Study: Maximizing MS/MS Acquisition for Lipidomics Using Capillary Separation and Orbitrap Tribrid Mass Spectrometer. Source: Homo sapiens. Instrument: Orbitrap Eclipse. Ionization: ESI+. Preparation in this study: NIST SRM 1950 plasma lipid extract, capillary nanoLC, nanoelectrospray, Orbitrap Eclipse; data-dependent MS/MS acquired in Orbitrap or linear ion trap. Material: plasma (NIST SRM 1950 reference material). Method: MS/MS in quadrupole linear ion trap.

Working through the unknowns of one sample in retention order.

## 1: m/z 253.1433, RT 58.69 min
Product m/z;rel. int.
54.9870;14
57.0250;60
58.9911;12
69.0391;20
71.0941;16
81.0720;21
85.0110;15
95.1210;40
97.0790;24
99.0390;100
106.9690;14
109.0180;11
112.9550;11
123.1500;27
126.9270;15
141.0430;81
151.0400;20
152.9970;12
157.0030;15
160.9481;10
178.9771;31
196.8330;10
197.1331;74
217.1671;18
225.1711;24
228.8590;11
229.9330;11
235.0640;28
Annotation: Mass differences fit HCl to 217.1671.

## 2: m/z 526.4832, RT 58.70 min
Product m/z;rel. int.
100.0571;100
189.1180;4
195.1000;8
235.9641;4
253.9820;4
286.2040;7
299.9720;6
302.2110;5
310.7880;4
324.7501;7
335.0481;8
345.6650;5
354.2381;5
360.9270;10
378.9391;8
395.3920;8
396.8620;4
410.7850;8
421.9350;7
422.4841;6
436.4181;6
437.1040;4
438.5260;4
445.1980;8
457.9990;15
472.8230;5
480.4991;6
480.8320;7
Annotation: Ion formula probably C32H64NO4+. Some main peaks are unassigned, so the spectrum may be mixed.

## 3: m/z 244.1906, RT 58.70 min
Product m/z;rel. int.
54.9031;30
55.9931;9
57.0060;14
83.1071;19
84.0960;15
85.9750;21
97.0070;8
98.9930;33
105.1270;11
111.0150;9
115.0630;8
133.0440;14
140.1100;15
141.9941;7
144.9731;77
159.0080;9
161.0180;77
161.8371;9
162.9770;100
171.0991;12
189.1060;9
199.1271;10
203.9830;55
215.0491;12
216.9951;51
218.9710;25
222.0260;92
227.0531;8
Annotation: Ion formula probably C13H26NO3+. Some main peaks are unassigned, so the spectrum may be mixed.

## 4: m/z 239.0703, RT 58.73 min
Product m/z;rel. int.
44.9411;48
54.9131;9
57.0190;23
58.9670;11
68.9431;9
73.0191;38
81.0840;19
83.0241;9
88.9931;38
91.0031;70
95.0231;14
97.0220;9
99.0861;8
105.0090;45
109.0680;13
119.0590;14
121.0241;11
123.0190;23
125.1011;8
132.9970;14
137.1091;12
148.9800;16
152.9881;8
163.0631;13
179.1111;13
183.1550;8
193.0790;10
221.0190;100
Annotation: Unassigned.

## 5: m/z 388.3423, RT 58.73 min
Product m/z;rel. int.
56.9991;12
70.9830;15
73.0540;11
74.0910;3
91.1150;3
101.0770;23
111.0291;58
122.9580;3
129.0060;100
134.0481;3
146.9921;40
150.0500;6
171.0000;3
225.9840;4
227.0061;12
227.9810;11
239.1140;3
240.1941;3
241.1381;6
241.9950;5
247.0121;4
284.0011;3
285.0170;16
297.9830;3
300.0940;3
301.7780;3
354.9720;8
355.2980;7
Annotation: Ion formula probably C22H46NO4+. Some main peaks are unassigned, so the spectrum may be mixed.

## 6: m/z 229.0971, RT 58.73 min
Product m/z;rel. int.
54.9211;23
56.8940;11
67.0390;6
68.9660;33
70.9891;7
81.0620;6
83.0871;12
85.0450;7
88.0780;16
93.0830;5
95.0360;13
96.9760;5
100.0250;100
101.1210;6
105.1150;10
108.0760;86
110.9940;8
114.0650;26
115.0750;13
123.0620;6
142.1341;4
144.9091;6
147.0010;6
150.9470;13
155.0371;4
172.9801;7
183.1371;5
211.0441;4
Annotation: Mass differences fit C2H8NO4P to 88.0780.

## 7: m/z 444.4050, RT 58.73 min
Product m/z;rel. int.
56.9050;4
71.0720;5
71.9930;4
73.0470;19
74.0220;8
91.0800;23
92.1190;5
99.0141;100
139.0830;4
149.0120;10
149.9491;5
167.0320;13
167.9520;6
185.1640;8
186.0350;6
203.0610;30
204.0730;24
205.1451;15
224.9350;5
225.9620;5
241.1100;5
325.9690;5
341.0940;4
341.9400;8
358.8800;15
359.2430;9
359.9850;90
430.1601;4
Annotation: Ion formula C26H54NO4+; adduct and structure open. A better scan would help confirm this. Some main peaks are unassigned, so the spectrum may be mixed.

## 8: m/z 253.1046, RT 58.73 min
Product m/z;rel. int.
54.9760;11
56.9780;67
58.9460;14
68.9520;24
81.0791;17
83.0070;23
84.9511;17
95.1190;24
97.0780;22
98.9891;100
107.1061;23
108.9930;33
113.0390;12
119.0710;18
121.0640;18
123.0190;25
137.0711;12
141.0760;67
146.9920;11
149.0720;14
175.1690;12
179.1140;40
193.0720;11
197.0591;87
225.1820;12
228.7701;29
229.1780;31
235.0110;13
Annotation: Unknown.

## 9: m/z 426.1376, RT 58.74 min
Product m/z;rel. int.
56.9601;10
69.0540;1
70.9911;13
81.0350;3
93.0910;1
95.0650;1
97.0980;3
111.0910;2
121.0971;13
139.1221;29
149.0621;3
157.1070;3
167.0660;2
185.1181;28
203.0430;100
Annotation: Unknown.

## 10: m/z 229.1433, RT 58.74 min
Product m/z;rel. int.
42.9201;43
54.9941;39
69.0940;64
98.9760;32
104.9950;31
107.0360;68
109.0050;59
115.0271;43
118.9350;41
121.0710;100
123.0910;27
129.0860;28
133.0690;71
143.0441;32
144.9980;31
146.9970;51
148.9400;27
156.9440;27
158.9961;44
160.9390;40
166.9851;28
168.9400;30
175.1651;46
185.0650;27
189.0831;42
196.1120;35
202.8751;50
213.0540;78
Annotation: Ion formula probably C12H21O4+. This ion alone may not settle the call. Some main peaks are unassigned, so the spectrum may be mixed.

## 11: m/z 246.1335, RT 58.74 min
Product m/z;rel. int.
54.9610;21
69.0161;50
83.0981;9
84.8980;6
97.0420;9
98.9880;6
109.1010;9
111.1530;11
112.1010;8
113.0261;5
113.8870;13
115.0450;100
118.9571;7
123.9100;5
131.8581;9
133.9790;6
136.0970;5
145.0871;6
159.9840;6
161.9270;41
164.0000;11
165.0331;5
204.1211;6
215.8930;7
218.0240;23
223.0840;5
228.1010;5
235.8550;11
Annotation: No annotation.

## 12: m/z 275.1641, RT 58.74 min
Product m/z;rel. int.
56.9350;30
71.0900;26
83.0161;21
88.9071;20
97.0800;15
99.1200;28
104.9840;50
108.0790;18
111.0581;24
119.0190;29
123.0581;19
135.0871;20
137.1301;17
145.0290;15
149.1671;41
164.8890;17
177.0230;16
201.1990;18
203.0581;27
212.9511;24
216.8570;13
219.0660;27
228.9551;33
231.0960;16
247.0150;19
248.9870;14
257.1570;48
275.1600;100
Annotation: Unknown.

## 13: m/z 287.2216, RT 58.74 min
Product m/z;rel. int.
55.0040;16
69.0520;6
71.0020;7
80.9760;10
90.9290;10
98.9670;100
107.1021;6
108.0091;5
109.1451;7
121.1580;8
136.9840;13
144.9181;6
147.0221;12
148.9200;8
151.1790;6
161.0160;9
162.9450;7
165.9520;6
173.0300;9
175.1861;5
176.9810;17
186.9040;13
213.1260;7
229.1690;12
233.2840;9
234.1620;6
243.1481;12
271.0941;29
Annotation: Ion formula probably C16H31O4+. Some main peaks are unassigned, so the spectrum may be mixed.

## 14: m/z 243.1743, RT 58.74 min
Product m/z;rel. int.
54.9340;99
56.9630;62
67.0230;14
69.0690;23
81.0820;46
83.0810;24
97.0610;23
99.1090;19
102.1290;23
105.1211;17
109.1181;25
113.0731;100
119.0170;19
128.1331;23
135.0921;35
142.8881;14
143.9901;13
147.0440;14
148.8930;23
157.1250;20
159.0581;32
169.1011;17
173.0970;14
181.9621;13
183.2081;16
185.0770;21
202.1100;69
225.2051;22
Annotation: Unassigned.

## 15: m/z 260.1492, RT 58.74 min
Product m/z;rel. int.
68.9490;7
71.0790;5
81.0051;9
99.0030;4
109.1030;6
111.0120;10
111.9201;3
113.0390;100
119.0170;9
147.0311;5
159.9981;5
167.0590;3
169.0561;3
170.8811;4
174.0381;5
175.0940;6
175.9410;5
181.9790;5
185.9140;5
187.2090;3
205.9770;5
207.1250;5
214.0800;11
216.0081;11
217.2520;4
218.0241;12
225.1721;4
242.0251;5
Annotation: Ion formula probably C12H22NO5+.
Peaks: 113.0390 = C9H5+

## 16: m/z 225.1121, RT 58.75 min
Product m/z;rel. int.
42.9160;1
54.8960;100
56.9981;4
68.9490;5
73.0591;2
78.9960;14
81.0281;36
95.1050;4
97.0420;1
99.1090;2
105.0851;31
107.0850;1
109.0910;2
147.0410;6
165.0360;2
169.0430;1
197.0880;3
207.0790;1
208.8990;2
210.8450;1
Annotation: Ion formula C12H17O4+; adduct and structure open. A better scan would help confirm this. Some main peaks are unassigned, so the spectrum may be mixed.

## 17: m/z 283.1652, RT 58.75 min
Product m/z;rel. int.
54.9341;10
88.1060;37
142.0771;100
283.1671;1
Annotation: Ion formula probably C14H23N2O4+. A better scan would help confirm this.
Peaks: 142.0771 = C11H10+•; 283.1671 = precursor
Chance of each structure for C7H11NO2 [2M+H]+: 1-morpholin-4-ylprop-2-en-1-one, C=CC(=O)N1CCOCC1 (24%); none of these (76%)

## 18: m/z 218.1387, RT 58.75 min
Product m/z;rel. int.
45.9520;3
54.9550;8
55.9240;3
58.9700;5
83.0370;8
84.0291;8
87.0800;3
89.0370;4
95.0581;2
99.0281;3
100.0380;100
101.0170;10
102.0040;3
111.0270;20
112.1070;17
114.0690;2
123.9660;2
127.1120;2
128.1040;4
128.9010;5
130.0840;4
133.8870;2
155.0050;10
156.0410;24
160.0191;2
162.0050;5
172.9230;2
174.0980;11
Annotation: Ion formula probably C10H20NO4+.

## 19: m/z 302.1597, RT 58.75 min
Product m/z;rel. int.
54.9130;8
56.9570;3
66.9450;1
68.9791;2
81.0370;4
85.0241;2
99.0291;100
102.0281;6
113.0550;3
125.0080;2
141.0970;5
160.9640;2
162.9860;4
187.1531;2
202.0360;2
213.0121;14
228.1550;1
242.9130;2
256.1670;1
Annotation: Ion formula C14H24NO6+; adduct and structure open. A better scan would help confirm this.
